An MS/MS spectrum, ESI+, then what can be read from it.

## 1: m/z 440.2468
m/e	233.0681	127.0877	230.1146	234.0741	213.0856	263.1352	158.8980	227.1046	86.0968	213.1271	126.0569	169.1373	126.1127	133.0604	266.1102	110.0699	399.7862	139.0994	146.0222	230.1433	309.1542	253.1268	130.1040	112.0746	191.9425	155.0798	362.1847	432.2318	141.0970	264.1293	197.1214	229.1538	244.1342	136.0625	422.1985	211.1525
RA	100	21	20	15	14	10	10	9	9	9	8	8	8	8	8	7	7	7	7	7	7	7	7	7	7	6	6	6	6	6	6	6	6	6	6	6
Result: Fragments with one fitting formula: 127.0877 C6H11N2O+, 86.0968 C5H12N+. No formula scored well. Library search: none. Observed at 2.6 min.

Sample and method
Species named by the depositors: Homo sapiens
Mass spectrometer: maXis
Preparation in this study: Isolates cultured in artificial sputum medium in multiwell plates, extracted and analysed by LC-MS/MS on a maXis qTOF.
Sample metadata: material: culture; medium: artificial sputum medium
Title: CF Strains ASM Media
Tags: Cystic Fibrosis, isolates, pathogen
Repository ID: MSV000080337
